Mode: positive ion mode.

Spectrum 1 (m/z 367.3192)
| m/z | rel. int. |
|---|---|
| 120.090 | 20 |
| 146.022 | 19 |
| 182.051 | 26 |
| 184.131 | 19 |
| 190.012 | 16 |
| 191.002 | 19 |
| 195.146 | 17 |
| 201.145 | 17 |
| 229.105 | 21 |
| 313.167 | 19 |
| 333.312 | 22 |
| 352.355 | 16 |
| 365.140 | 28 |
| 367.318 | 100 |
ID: The ion is C21H44NaO3+. This ion alone may not settle the call. Much of the strong signal is not assigned to this ion. RT 514 s.

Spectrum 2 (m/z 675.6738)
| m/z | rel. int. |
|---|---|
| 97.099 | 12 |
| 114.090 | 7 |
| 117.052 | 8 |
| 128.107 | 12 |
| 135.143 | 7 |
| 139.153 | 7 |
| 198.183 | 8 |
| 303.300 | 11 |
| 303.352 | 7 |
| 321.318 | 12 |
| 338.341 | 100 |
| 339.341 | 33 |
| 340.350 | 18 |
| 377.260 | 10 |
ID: Possibly a dimer of the ion at 338.341. RT 523 s.

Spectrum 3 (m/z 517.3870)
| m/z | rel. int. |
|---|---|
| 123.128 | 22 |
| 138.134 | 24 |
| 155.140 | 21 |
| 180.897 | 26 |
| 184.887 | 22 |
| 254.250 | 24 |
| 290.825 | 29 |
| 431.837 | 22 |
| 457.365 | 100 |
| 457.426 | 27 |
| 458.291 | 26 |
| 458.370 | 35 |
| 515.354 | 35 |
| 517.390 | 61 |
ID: Neutral losses: C2H4O2 to 457.365. RT 539 s.

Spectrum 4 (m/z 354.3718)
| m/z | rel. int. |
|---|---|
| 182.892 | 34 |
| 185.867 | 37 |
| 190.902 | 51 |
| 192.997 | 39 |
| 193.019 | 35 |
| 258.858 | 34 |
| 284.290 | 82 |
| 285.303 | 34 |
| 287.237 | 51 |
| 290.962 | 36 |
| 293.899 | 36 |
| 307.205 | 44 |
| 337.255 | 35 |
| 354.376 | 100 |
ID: Tentative composition C23H48NO+. A better scan would help confirm this. Much of the strong signal is not assigned to this ion. RT 540 s.

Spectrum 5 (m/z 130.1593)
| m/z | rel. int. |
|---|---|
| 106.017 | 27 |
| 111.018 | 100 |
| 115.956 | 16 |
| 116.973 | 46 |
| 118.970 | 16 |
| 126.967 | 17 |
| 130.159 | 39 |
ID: Tentative composition C8H20N+. Much of the strong signal is not assigned to this ion. RT 564 s.

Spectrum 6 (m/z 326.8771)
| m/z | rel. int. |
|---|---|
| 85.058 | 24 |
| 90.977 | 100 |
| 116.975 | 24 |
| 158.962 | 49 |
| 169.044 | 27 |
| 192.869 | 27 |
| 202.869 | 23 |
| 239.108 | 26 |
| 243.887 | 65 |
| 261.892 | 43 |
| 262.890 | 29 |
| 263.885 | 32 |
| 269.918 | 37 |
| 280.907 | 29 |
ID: Unknown. RT 580 s.

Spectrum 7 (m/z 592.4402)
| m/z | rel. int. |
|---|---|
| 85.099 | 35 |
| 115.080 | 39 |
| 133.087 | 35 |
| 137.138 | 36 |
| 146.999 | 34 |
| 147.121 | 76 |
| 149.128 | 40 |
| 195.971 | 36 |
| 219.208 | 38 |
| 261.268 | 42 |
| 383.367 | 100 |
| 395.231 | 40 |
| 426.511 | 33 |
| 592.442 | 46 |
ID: Unassigned. RT 593 s.

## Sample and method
Organism listed for the study: Homo sapiens
MS platform: maXis
Study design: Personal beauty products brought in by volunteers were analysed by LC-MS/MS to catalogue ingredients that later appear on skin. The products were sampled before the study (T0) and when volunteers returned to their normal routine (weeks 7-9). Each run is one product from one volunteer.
Method: UPLC-Q-TOF maXis positive mode
Material: personal beauty product
Study: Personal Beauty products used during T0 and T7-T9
